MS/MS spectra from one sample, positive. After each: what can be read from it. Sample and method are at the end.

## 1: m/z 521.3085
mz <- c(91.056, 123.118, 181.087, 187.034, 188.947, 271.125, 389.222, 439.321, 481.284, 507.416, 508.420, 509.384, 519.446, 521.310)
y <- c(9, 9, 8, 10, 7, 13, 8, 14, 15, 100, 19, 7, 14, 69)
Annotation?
Not annotated. tR 12.1 min.

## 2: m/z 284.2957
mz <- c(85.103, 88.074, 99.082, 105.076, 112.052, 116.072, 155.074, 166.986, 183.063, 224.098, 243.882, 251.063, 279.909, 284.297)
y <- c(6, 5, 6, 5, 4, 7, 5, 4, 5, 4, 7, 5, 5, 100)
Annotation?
Best ion formula, uncertain: C18H38NO+. tR 12.1 min.

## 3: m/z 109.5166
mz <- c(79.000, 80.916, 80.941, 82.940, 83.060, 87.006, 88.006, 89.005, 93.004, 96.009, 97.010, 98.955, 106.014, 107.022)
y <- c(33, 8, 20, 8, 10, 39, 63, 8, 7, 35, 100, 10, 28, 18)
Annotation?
Not annotated. tR 12.2 min.

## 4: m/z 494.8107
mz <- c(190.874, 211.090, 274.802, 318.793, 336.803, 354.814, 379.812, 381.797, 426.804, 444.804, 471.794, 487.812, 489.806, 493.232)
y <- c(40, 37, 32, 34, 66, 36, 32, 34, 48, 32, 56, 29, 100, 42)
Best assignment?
Likely inorganic or metal-containing ion. tR 12.2 min.

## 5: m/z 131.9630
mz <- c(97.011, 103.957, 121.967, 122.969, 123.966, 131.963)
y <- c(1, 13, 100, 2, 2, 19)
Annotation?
Likely inorganic or metal-containing ion. tR 12.2 min.

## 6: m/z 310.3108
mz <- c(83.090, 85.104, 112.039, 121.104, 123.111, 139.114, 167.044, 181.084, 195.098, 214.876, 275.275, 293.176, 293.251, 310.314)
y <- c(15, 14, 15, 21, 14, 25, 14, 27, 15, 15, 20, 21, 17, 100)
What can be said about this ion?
Best ion formula, uncertain: C20H40NO+. Much of the strong signal is not assigned to this ion. tR 12.2 min.

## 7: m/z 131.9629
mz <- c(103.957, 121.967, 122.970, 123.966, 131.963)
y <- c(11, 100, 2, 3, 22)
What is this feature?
Likely inorganic or metal-containing ion. This scan alone may not settle the call. tR 12.2 min.

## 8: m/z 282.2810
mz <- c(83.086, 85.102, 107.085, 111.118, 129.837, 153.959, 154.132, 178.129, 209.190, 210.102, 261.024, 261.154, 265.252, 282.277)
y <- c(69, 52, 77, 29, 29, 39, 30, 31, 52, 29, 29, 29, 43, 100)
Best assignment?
Unknown. tR 12.3 min.

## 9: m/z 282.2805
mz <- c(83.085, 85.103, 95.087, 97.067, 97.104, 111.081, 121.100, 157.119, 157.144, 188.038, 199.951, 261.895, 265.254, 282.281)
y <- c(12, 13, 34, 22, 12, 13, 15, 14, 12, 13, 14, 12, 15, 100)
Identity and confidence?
Best ion formula, uncertain: C18H36NO+. Much of the strong signal is not assigned to this ion. tR 12.3 min.

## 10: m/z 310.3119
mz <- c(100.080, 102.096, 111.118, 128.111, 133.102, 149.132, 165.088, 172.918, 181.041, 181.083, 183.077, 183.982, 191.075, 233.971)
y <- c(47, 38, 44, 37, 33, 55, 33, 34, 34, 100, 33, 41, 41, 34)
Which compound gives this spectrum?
No annotation. tR 12.3 min.

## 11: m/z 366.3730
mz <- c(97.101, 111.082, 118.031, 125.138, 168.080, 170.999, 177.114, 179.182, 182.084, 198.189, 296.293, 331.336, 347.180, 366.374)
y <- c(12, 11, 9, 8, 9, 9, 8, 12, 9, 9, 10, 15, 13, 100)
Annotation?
Best ion formula, uncertain: C24H48NO+. This scan alone may not settle the call. tR 12.3 min.

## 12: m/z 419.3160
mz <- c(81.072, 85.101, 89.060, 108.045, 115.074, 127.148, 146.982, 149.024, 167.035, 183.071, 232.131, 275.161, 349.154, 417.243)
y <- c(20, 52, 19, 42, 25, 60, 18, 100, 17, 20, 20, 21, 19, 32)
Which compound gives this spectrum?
Composition C26H43O4+; not identified further. Much of the strong signal is not assigned to this ion. tR 12.3 min.

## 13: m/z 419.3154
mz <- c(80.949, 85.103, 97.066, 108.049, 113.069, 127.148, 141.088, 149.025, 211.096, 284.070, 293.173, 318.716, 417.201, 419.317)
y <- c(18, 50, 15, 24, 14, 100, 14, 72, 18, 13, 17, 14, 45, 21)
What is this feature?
Best ion formula, uncertain: C26H43O4+. tR 12.3 min.

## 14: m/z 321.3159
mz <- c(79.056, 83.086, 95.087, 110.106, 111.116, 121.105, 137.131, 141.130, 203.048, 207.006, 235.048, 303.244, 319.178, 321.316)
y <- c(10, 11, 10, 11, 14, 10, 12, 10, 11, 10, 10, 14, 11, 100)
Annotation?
Best ion formula, uncertain: C22H41O+. This scan alone may not settle the call. tR 12.4 min.

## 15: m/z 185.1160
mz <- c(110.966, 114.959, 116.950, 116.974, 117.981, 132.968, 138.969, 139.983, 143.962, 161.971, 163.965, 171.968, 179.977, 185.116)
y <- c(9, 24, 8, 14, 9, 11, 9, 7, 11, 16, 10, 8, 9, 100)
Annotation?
Likely inorganic or metal-containing ion. This scan alone may not settle the call. tR 12.4 min.

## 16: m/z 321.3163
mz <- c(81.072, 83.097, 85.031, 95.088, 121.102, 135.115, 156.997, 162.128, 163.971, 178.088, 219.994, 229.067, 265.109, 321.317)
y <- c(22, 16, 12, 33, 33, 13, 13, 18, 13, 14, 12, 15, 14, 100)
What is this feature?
Best ion formula, uncertain: C22H41O+. This scan alone may not settle the call. Much of the strong signal is not assigned to this ion. tR 12.4 min.

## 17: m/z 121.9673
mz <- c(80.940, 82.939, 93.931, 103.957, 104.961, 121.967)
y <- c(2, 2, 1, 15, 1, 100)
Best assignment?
Likely inorganic or metal-containing ion. tR 12.4 min.

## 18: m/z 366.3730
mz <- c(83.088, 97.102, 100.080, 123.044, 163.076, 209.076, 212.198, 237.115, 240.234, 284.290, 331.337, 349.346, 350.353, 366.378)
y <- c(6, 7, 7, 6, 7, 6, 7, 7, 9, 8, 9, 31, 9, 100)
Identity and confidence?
Best ion formula, uncertain: C24H48NO+. tR 12.4 min.

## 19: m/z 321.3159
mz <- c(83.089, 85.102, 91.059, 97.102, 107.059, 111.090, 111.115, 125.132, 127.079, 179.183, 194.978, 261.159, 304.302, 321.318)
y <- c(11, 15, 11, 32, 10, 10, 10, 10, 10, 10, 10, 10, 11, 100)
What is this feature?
A weak lead: FA 22:1, C22H42O2, [M+H-H2O]+. tR 12.5 min.

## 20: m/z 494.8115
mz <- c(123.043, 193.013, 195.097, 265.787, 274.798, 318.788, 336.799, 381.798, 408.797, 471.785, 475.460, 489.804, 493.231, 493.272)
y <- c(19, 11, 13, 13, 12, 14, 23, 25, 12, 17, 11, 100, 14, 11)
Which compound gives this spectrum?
No confident match or formula. tR 12.5 min.

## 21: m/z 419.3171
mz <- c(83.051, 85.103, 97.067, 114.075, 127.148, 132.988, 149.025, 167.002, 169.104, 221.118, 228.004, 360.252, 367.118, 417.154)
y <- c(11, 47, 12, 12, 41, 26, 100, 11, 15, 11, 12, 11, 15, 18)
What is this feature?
Best ion formula, uncertain: C26H43O4+. tR 12.5 min.

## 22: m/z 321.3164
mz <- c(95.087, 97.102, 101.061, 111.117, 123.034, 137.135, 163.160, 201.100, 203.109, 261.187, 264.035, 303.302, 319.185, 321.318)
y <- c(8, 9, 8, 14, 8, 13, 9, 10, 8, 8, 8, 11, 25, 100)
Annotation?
Best ion formula, uncertain: C22H41O+. This scan alone may not settle the call. tR 12.5 min.

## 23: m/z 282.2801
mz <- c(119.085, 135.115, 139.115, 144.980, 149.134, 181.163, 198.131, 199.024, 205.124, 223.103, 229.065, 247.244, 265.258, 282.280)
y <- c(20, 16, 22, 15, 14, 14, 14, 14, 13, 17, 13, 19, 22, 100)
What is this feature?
Best ion formula, uncertain: C18H36NO+. Much of the strong signal is not assigned to this ion. tR 12.5 min.

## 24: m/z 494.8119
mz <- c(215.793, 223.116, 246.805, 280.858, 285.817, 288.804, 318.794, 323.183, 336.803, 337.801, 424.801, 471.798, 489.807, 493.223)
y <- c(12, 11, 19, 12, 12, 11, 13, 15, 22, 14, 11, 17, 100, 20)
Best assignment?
Likely inorganic or metal-containing ion. tR 12.5 min.

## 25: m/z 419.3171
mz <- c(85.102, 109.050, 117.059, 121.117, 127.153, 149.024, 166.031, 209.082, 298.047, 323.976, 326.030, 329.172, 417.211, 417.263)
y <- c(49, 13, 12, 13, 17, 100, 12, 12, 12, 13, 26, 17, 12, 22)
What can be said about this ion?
Best ion formula, uncertain: C26H43O4+. This scan alone may not settle the call. tR 12.5 min.

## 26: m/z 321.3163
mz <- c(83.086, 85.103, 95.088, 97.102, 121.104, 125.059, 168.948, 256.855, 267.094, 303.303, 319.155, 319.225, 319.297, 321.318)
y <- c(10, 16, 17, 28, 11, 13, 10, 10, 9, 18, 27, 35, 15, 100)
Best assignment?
Best ion formula, uncertain: C22H41O+. This scan alone may not settle the call. tR 12.5 min.

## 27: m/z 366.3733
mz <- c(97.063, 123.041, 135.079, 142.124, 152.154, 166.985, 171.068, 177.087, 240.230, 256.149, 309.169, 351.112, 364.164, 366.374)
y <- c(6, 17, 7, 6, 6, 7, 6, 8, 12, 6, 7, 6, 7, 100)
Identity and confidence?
Best ion formula, uncertain: C24H48NO+. This scan alone may not settle the call. tR 12.5 min.

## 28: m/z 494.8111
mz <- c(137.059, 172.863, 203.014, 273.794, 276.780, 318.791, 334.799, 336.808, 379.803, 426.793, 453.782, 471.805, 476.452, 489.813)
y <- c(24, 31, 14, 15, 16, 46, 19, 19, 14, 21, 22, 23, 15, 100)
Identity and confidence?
Likely inorganic or metal-containing ion. tR 12.5 min.

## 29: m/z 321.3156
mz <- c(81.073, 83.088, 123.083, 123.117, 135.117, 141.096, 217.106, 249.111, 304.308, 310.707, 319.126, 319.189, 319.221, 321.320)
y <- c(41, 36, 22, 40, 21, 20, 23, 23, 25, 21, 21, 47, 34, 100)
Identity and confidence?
Best ion formula, uncertain: C22H41O+. This scan alone may not settle the call. Much of the strong signal is not assigned to this ion. tR 12.5 min.

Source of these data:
Acquired on: maXis 4G
Run type: blank
Title: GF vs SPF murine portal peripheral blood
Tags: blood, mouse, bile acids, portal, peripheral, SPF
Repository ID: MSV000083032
